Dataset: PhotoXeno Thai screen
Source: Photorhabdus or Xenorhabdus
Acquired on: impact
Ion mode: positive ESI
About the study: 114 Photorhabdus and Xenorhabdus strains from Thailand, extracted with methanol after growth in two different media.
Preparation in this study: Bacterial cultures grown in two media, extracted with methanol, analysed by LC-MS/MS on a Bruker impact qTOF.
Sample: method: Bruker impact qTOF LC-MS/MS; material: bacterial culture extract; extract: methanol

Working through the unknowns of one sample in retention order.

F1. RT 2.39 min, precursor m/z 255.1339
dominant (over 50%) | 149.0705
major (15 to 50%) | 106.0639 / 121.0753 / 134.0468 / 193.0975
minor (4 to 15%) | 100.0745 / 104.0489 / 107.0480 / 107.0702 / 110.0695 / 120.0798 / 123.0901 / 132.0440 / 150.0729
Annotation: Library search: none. Tentative formulas, best first: C12H19N2O4+ 0.13.

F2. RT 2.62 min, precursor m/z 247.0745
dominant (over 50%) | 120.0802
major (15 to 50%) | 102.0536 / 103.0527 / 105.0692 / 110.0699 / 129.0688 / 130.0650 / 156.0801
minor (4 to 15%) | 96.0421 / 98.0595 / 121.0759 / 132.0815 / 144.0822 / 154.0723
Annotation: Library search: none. No formula scored well. Fragments with one fitting formula: 102.0536 C4H8NO2+.

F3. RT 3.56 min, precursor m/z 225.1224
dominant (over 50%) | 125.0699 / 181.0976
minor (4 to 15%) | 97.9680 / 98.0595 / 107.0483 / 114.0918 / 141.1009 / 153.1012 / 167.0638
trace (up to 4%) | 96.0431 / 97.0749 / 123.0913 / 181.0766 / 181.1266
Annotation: Likely formula C11H16N2O3 ([M+H]+, ion C11H17N2O3+). Estimated probability 0.83.
Annotated peaks: 181.0976 C9H13N2O2+ loss of C2H4O; 153.1012 C8H13N2O+ loss of C3H4O2; 141.1009 C7H13N2O+ loss of C4H4O2; 125.0699 C6H9N2O+; 114.0918 C6H12NO+; 107.0483 C7H7O+; 98.0595 C5H8NO+

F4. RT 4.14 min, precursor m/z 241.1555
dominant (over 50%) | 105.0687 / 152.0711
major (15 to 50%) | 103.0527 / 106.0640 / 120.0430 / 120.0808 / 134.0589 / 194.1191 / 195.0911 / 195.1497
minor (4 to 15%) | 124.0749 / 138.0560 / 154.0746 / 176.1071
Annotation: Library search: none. Tentative formulas, best first: C12H21N2O3+ 0.25. Precursor loses CH2O2 to 195.1497.

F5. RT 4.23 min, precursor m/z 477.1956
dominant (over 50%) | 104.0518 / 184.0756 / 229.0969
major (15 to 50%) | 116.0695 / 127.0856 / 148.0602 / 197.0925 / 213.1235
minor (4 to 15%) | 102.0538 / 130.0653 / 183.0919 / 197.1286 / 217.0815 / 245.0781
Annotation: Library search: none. No formula scored well. Fragments with one fitting formula: 116.0695 C5H10NO2+, 102.0538 C4H8NO2+.

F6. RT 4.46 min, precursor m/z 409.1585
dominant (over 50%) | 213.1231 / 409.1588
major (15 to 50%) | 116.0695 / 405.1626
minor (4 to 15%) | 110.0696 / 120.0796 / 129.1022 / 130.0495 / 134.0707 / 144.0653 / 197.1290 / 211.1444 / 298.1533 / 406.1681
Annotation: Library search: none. No formula scored well. Fragments with one fitting formula: 116.0695 C5H10NO2+.

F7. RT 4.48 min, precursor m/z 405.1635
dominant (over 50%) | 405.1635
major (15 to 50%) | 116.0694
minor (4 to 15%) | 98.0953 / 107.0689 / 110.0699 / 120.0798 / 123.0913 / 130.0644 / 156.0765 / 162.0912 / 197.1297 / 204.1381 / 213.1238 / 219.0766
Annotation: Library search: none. Tentative formulas, best first: C20H25N2O7+ 0.32. Fragments with one fitting formula: 116.0694 C5H10NO2+, 107.0689 C4H11O3+, 98.0953 C6H12N+.

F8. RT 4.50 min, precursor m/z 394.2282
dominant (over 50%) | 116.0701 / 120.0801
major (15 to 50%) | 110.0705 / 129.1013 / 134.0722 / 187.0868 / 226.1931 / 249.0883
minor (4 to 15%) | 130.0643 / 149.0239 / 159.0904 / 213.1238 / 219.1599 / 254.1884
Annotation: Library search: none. No formula scored well. Fragments with one fitting formula: 116.0701 C5H10NO2+.

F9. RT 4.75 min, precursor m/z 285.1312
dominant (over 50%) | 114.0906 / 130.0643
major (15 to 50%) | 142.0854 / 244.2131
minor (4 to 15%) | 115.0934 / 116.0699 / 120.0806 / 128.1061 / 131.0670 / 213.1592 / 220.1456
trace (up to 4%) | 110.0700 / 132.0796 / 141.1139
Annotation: Ion formula probably C12H22NaO6+. Another ion of the same compound would help confirm this. Some main peaks are unassigned, so the spectrum may be mixed.

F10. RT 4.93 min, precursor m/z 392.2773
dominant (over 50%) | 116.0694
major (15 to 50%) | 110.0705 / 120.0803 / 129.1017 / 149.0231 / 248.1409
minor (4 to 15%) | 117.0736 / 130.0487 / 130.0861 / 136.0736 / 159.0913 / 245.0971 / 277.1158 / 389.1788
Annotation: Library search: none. No formula scored well. Fragments with one fitting formula: 116.0694 C5H10NO2+.

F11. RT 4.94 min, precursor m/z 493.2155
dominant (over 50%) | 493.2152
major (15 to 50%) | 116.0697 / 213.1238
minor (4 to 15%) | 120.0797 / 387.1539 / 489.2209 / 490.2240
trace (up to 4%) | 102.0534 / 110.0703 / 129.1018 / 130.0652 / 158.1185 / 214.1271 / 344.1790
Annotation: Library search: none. No formula scored well. Fragments with one fitting formula: 158.1185 C8H16NO2+, 116.0697 C5H10NO2+, 102.0534 C4H8NO2+.

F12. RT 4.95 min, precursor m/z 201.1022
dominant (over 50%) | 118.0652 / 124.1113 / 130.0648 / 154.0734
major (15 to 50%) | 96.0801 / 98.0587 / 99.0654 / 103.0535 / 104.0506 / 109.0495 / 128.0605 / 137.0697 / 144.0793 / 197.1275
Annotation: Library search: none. No formula scored well. Fragments with one fitting formula: 130.0648 C9H8N+.

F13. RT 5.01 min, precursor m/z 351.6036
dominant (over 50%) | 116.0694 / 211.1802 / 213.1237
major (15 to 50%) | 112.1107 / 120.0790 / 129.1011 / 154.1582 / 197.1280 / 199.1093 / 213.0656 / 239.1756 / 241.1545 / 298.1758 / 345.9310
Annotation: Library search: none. No formula scored well. Fragments with one fitting formula: 116.0694 C5H10NO2+, 112.1107 C7H14N+.

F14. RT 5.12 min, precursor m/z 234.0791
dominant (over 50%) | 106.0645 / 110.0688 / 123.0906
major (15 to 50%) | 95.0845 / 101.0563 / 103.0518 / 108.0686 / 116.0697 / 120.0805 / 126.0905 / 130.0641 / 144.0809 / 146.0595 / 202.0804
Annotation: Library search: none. No formula scored well. Fragments with one fitting formula: 116.0697 C5H10NO2+.

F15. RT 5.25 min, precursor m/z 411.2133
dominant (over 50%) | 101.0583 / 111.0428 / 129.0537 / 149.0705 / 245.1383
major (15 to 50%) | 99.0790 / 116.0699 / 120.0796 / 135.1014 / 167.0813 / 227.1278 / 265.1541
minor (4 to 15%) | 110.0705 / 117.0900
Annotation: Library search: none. Tentative formulas, best first: C20H31N2O7+ 0.13. Precursor loses C6H10O4 to 265.1541. Fragments with one fitting formula: 116.0699 C5H10NO2+.

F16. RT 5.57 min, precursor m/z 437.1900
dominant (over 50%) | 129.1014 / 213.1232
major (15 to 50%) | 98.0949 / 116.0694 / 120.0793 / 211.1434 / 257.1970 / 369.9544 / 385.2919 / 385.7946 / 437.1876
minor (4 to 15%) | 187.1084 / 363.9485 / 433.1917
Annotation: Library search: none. No formula scored well. Fragments with one fitting formula: 116.0694 C5H10NO2+, 98.0949 C6H12N+.

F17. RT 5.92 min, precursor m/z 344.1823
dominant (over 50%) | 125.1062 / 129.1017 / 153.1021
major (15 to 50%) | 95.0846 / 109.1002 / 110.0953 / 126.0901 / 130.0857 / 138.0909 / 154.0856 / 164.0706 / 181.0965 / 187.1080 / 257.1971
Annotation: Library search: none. No formula scored well.

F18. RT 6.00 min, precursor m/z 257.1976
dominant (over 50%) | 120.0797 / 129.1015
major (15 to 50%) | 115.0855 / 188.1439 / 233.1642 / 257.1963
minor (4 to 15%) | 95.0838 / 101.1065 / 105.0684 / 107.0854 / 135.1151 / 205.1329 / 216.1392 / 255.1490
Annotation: The ion at 129.1015 would be the monomer if this is a proton-bound dimer. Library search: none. No formula scored well. Fragments with one fitting formula: 115.0855 C5H11N2O+, 101.1065 C5H13N2+.

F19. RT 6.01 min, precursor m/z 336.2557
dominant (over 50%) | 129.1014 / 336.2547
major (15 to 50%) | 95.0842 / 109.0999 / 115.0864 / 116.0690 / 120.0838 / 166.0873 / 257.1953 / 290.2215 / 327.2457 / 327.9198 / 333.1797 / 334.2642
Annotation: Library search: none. No formula scored well. Fragments with one fitting formula: 116.0690 C5H10NO2+, 115.0864 C5H11N2O+.

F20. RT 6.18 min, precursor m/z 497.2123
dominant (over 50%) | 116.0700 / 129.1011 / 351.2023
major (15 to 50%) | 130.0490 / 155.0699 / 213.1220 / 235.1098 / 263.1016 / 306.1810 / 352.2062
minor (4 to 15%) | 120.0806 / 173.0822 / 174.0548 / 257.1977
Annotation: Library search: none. No formula scored well. Fragments with one fitting formula: 116.0700 C5H10NO2+.

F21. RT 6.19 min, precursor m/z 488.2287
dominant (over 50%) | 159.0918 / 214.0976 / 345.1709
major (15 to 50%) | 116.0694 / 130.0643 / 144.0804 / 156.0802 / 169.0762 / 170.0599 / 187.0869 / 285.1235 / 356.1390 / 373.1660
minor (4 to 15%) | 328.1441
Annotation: Tentatively NC(Cc1c[nH]c2ccccc12)C(=O)NC(Cc1c[nH]c2ccccc12)C(=O)N1CCCC1C(=O)O or a related isomer (C27H29N5O4, [M+H]+). Likely class: Carboxylic acids and derivatives. Estimated probability 0.53.
Annotated peaks: 373.1660 C22H21N4O2+; 356.1390 C22H18N3O2+; 345.1709 C21H21N4O+; 328.1441 C21H18N3O+; 187.0869 C11H11N2O+; 170.0599 C11H8NO+; 169.0762 C11H9N2+; 159.0918 C10H11N2+; 156.0802 C11H10N+; 144.0804 C10H10N+; 130.0643 C9H8N+; 116.0694 C5H10NO2+
Chance of each structure for C27H29N5O4 [M+H]+: NC(Cc1c[nH]c2ccccc12)C(=O)NC(Cc1c[nH]c2ccccc12)C(=O)N1CCCC1C(=O)O, p=53%; none of these, p=47%

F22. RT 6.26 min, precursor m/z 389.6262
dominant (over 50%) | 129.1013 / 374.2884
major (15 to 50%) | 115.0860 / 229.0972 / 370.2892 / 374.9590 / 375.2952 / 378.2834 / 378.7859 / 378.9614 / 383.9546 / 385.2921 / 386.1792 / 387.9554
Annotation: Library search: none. No formula scored well. Fragments with one fitting formula: 115.0860 C5H11N2O+.

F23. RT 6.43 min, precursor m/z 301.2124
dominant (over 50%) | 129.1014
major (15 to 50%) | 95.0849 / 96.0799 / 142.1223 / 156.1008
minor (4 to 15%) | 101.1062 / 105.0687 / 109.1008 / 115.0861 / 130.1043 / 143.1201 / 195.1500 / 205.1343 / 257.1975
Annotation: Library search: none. No formula scored well. Fragments with one fitting formula: 115.0861 C5H11N2O+, 101.1062 C5H13N2+.

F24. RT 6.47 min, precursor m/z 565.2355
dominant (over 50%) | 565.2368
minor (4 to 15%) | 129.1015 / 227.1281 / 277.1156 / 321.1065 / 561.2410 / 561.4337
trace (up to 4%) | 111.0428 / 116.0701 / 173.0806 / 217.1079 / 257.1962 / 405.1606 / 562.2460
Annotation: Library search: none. No formula scored well. Fragments with one fitting formula: 116.0701 C5H10NO2+.

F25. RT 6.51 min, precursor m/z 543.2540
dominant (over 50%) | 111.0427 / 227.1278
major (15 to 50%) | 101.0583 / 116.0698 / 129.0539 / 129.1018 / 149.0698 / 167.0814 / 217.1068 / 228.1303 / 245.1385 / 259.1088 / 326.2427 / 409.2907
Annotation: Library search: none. No formula scored well. Fragments with one fitting formula: 116.0698 C5H10NO2+.

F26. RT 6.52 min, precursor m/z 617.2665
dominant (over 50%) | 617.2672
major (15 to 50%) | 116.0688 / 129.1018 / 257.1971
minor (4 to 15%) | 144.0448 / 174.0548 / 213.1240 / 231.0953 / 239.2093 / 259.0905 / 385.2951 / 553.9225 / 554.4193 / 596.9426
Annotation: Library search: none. No formula scored well. Fragments with one fitting formula: 116.0688 C5H10NO2+.

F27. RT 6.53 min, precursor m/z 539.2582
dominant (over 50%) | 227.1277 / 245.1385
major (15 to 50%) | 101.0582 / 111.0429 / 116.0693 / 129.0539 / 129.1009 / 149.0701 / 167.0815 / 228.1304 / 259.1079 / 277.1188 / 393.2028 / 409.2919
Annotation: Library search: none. No formula scored well. Precursor loses C6H10O4 to 393.2028. Fragments with one fitting formula: 116.0693 C5H10NO2+.

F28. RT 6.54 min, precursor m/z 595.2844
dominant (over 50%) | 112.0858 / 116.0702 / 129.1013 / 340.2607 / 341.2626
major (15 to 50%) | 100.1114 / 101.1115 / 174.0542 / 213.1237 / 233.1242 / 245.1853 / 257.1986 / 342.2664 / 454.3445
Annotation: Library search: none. No formula scored well. Fragments with one fitting formula: 116.0702 C5H10NO2+, 100.1114 C6H14N+.

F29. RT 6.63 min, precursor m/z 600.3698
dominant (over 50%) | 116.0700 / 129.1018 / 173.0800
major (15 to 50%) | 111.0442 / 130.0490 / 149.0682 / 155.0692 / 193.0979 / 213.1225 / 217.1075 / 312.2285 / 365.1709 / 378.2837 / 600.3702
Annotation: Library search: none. No formula scored well. Fragments with one fitting formula: 116.0700 C5H10NO2+.
